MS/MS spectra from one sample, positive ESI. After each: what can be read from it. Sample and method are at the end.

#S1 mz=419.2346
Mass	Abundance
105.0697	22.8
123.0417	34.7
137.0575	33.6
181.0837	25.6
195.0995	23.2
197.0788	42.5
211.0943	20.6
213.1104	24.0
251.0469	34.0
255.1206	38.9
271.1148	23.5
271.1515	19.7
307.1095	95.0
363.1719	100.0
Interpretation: Losses from the precursor: C4H8 to 363.1719. Low-mass fragments fit 105.0697 C8H9+. Retention 3.3 min.

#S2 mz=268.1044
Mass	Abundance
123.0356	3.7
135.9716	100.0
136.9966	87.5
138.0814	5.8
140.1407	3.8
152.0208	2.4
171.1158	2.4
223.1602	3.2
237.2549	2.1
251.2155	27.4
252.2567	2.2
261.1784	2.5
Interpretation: The ion is C10H14N5O4+. A better scan would help confirm this. Much of the strong signal is not assigned to this ion. Retention 3.7 min.

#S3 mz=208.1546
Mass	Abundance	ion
98.0962	16.5	C6H12N+
123.0205	1.3
126.0914	49.9	C7H12NO+ loss of C2H10O3
128.1070	1.7
132.1020	1.4
146.1176	5.4	C7H16NO2+ loss of C2H6O2
150.1126	3.3	C6H16NO3+ loss of C3H6O
180.0787	5.6
180.1751	1.6
190.1224	1.0
208.1544	100.0	precursor
Interpretation: Best ion formula, uncertain: C9H22NO4+. Confidence 0.71. Retention 3.8 min.
Structure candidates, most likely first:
  tris(2-hydroxyethyl)-(2-hydroxypropyl)azanium, CC(O)C[N+](CCO)(CCO)CCO as [M]+: 12%
  3-[bis(3-hydroxypropyl)amino]propane-1,2-diol, OCCCN(CCCO)CC(O)CO as [M+H]+: 7%
  something else: 81%

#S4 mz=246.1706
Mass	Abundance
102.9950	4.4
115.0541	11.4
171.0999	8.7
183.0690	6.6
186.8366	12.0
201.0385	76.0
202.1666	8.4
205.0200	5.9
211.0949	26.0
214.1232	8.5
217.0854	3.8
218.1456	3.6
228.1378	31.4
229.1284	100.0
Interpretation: Best ion formula, uncertain: C12H24NO4+. A better scan would help confirm this. Much of the strong signal is not assigned to this ion. Retention 4.0 min.

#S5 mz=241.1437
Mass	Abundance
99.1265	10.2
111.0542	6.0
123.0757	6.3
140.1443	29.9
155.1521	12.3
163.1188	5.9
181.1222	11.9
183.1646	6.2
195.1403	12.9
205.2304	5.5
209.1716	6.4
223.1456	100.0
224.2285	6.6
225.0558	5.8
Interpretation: Best ion formula, uncertain: C13H21O4+. A better scan would help confirm this. Much of the strong signal is not assigned to this ion. Retention 5.5 min.

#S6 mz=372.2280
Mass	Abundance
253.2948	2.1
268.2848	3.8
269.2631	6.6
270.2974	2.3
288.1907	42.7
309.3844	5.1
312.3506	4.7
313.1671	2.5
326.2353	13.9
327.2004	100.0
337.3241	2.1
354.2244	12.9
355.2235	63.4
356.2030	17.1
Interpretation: The ion is C21H30N3O3+. A better scan would help confirm this. Much of the strong signal is not assigned to this ion. Retention 6.8 min.

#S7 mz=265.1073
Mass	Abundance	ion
99.0440	6.1	C5H7O2+
105.0335	3.7	C7H5O+
111.0440	11.9	C6H7O2+
119.0491	40.0	C8H7O+
129.0547	68.2	C6H9O3+
137.0599	7.7	C8H9O2+
149.0599	9.3	C9H9O2+
150.0632	4.4
219.1384	3.0
219.1750	4.2
222.9774	3.7
247.1328	3.2
247.1700	8.9
265.1071	100.0	precursor
Interpretation: Best ion formula, uncertain: C14H17O5+. Confidence 0.65. Retention 6.8 min.
Structure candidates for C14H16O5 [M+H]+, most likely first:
  Cc1ccc(C(=O)OC2COC3C(O)COC23)cc1: 35%
  Cc1ccccc1C(=O)OC1COC2C(O)COC12 (in silico): 3%
  something else: 62%

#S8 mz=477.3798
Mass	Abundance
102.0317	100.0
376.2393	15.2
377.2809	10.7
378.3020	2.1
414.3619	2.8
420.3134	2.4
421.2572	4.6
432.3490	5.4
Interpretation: Candidate ion formulas, none certain: C27H49N4O3+ 0.25. Retention 7.1 min.

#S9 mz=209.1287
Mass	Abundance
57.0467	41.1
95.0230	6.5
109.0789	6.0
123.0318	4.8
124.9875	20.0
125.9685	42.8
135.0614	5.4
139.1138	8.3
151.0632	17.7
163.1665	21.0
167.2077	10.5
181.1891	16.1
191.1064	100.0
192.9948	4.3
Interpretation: The ion is C11H17N2O2+. A better scan would help confirm this. Much of the strong signal is not assigned to this ion. Retention 7.6 min.

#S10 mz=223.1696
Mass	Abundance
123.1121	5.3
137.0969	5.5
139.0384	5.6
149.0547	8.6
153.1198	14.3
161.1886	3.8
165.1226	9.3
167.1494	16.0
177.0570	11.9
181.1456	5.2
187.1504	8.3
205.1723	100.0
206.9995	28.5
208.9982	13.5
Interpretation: Best ion formula, uncertain: C14H23O2+. This spectrum alone may not be enough to confirm it. Much of the strong signal is not assigned to this ion. Retention 11.1 min.

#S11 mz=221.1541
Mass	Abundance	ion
137.0597	2.5	C8H9O2+ loss of C6H12
151.0757	1.6	C9H11O2+ loss of C5H10
161.0963	2.5	C11H13O+ loss of C3H8O
163.1117	2.1	C11H15O+ loss of C3H6O
165.0546	16.1
165.0913	12.0	C10H13O2+ loss of C4H8
175.1119	3.9	C12H15O+ loss of C2H6O
175.1482	4.1	C13H19+ loss of CH2O2
179.1069	11.3	C11H15O2+ loss of C3H6
193.1227	2.8	C12H17O2+ loss of C2H4
203.1069	3.2
203.1432	4.8	C14H19O+ loss of H2O
203.1800	2.1
221.1537	100.0	precursor
Interpretation: Likely formula C14H20O2 ([M+H]+, ion C14H21O2+). Confidence 0.75. Retention 11.2 min.

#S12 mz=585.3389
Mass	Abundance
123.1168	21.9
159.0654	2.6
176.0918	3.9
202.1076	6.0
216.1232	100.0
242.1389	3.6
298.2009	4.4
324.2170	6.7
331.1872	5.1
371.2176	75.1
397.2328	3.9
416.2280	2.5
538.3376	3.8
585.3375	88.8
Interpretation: Candidate ion formulas, none certain: C29H49N2O10+ 0.28. Low-mass fragments fit 123.1168 C9H15+. Retention 13.6 min.

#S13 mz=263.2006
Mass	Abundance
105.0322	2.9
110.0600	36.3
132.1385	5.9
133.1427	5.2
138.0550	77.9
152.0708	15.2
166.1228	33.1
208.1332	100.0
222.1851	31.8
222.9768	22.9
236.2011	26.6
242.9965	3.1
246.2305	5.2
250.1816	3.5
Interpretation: No confident match or formula. Retention 13.8 min.

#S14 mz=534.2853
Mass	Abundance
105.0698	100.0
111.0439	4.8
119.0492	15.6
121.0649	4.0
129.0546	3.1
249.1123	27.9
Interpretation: Candidate ion formulas, none certain: C32H40NO6+ 0.65. Assuming C32H40NO6+: main product ions: 249.1123 C14H17O4+, 119.0492 C8H7O+, 111.0439 C6H7O2+, 105.0698 C8H9+. Retention 16.3 min.

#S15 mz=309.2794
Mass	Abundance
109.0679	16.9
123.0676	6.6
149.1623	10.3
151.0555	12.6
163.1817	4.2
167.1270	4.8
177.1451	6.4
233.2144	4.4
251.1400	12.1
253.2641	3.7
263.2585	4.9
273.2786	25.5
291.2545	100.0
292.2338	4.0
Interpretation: The ion is C20H37O2+. A better scan would help confirm this. Much of the strong signal is not assigned to this ion. Retention 18.0 min.

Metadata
Sample origin: Homo sapiens
Mass spectrometer: LTQ Orbitrap Velos
Sample metadata: treatment: mock infection (no virus); method: lipidomics LC-MS/MS, positive mode, HSS T3, LTQ Orbitrap Velos; material: primary lung fibroblasts; time: 48 h
Dataset: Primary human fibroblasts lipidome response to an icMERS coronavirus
